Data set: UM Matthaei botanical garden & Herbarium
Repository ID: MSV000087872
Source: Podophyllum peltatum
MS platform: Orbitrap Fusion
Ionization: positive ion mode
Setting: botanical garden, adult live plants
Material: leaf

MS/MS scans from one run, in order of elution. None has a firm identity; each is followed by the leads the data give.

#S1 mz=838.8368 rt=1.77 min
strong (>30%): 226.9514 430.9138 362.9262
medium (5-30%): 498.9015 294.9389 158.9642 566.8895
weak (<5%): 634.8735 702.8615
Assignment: Probably not a sample metabolite as such: salt cluster ion, C12H8O20F6Na11+. (p = 0.89)

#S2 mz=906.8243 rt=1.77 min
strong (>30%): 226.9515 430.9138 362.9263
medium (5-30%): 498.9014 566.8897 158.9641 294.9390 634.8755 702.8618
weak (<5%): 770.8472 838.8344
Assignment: Probably not a sample metabolite as such: salt cluster ion, C13H13O26Na14+. (p = 0.90)

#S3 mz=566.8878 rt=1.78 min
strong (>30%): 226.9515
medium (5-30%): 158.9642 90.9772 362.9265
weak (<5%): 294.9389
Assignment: Likely inorganic or metal-containing ion. (p = 0.80)

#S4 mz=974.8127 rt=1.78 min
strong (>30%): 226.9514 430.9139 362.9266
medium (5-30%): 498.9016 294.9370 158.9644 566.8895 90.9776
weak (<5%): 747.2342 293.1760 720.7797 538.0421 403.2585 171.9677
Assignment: Probably not a sample metabolite as such: salt cluster ion, C14H10O24F6Na13+. (p = 0.88)

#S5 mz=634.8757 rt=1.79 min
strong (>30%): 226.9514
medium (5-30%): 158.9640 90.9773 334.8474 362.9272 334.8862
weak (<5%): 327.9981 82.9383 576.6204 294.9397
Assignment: Likely inorganic or metal-containing ion. (p = 0.80)

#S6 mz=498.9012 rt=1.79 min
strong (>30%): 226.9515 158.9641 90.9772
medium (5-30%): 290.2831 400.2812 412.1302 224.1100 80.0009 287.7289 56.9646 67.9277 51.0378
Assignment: Probably not a sample metabolite as such: salt cluster ion, C7H3O10F6Na6+. (p = 0.96)

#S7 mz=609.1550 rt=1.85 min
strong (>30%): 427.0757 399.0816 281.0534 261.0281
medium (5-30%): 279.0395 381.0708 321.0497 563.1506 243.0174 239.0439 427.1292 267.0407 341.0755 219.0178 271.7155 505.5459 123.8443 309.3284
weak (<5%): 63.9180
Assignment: Losses from the precursor: CH2O2 to 563.1506. Candidate ion formulas, none certain: C26H29N2O15+, score 0.35. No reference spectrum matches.

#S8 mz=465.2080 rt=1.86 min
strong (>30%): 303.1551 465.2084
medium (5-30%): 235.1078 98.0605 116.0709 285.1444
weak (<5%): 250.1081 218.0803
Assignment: [M+H]+ of C19H32N2O11; a weak lead is COC1=C(NC(CCC(N)=O)COC2OC(CO)C(O)C(O)C2O)CC(O)(CO)CC1=O or something close to it. (p = 0.51).
Chance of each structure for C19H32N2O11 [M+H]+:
  COC1=C(NC(CCC(N)=O)COC2OC(CO)C(O)C(O)C2O)CC(O)(CO)CC1=O: 38%
  COC1=C(NC(CCC(N)=O)COC2C(CO)OC(O)C(O)C2O)CC(O)(CO)CC1=O: 18%
  COC1=C(NC(CO)CCC(N)=O)CC(CO)(OC2C(CO)OC(O)C(O)C2O)CC1=O: 3%
  something else: 41%
Peaks:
  465.2084 C19H33N2O11+ (precursor)
  303.1551 C13H23N2O6+ loss of C6H10O5
  285.1444 C13H21N2O5+ loss of C6H12O6
  250.1081 C13H16NO4+
  235.1078 C12H15N2O3+
  116.0709 C5H10NO2+
  98.0605 C5H8NO+

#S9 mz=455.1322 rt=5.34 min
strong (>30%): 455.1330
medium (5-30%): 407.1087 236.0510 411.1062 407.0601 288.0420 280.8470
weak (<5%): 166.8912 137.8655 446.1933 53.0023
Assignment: Tentative composition C24H23O9+. This scan alone may not settle the call.

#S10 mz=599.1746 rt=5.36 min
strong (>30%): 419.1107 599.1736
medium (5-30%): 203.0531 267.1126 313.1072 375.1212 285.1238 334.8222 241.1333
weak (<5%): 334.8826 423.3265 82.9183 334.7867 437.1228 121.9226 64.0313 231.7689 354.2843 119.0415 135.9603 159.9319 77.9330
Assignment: [M+Na]+ of C28H32O13; a weak lead is beta-Peltatin-5-o-glucopyranoside, COc1cc(C2c3cc4c(c(OC5OC(CO)C(O)C(O)C5O)c3CC3COC(=O)C32)OCO4)cc(OC)c1OC or something close to it. (p = 0.63).
Chance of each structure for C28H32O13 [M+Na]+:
  beta-Peltatin-5-o-glucopyranoside, COc1cc(C2c3cc4c(c(OC5OC(CO)C(O)C(O)C5O)c3CC3COC(=O)C32)OCO4)cc(OC)c1OC: 27%
  Podophyllotoxin, glucoside, COc1cc(C2c3cc4c(cc3C(OC3OC(CO)C(O)C(O)C3O)C3COC(=O)C23)OCO4)cc(OC)c1OC: 19%
  something else: 54%
Peaks:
  599.1736 C28H32NaO13+ (precursor)
  419.1107 C22H20NaO7+ loss of C6H12O6
  313.1072 C18H17O5+
  285.1238 C19H18NaO+
  203.0531 C6H12NaO6+

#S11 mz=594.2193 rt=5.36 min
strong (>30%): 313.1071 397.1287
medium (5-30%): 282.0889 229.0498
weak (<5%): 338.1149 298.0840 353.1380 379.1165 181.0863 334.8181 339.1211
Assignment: [M+NH4]+ of C28H32O13; a weak lead is Podophyllotoxin, glucoside, COc1cc(C2c3cc4c(cc3C(OC3OC(CO)C(O)C(O)C3O)C3COC(=O)C23)OCO4)cc(OC)c1OC or something close to it. (p = 0.58).
Chance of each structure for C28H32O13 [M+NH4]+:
  beta-Peltatin-5-o-glucopyranoside, COc1cc(C2c3cc4c(c(OC5OC(CO)C(O)C(O)C5O)c3CC3COC(=O)C32)OCO4)cc(OC)c1OC: 28%
  Podophyllotoxin, glucoside, COc1cc(C2c3cc4c(cc3C(OC3OC(CO)C(O)C(O)C3O)C3COC(=O)C23)OCO4)cc(OC)c1OC: 10%
  something else: 62%
Peaks:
  397.1287 C22H21O7+ loss of C6H15NO6
  313.1071 C18H17O5+
  282.0889 C17H14O4+•
  229.0498 C13H9O4+

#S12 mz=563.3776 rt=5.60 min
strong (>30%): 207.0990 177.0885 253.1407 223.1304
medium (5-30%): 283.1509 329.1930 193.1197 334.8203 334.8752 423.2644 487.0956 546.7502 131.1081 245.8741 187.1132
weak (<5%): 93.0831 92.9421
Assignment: Candidate ion formulas, none certain: C27H56NaO10+, score 0.15. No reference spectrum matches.

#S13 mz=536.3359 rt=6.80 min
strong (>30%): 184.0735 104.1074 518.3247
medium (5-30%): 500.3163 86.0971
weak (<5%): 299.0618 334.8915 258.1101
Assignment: Tentatively the lipid LPC 18:2;O (C26H50NO8P, [M+H]+). (p = 0.94).
Peaks:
  518.3247 C26H49NO7P+ loss of H2O
  500.3163 C26H47NO6P+ loss of 2 H2O
  184.0735 C5H15NO4P+
  104.1074 C5H14NO+
  86.0971 C5H12N+

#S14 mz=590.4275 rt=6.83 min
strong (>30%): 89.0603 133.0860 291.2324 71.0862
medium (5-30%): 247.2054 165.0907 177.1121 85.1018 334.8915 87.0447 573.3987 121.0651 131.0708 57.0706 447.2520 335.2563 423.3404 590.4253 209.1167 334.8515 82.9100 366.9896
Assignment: [M+NH4]+ of C31H56O9; a weak lead is CCCCCCCCCc1ccc(OCCOCCOCCOCCOCCOCCOCCOCCO)cc1 or something close to it. Likely class: Phenol ethers. (p = 0.52).
Chance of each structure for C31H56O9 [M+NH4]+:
  CCCCCCCCCc1ccc(OCCOCCOCCOCCOCCOCCOCCOCCO)cc1: 42%
  CCCCCCC(C)(C)c1ccc(OCCOCCOCCOCCOCCOCCOCCOCCO)cc1: 7%
  CCC(C)CCC(CC)c1ccc(OCCOCCOCCOCCOCCOCCOCCOCCO)cc1: 3%
  something else: 48%
Peaks:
  590.4253 C31H60NO9+ (precursor)
  573.3987 C31H57O9+ loss of NH3
  291.2324 C19H31O2+
  247.2054 C17H27O+
  209.1167 C12H17O3+
  165.0907 C10H13O2+
  131.0708 C6H11O3+
  121.0651 C8H9O+
  87.0447 C4H7O2+
  85.1018 C6H13+
  71.0862 C5H11+
  57.0706 C4H9+

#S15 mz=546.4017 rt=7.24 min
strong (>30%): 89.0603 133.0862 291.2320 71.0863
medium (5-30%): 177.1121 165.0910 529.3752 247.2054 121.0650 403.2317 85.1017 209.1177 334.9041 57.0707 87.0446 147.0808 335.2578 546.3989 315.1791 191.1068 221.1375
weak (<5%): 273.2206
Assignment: [M+NH4]+ of C29H52O8; a weak lead is CCCCCCCCCc1ccc(OCCOCCOCCOCCOCCOCCOCCO)cc1 or something close to it. Likely class: Benzene and substituted derivatives. (p = 0.52).
Chance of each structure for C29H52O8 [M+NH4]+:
  CCCCCCCCCc1ccc(OCCOCCOCCOCCOCCOCCOCCO)cc1: 22%
  CCCCCCC(C)(C)c1ccc(OCCOCCOCCOCCOCCOCCOCCO)cc1: 18%
  something else: 60%
Peaks:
  546.3989 C29H56NO8+ (precursor)
  529.3752 C29H53O8+ loss of NH3
  403.2317 C20H35O8+ loss of C9H21N
  315.1791 C16H27O6+
  291.2320 C19H31O2+
  273.2206 C19H29O+
  247.2054 C17H27O+
  209.1177 C12H17O3+
  191.1068 C12H15O2+
  165.0910 C10H13O2+
  147.0808 C10H11O+
  121.0650 C8H9O+
  87.0446 C4H7O2+
  85.1017 C6H13+
  71.0863 C5H11+
  57.0707 C4H9+
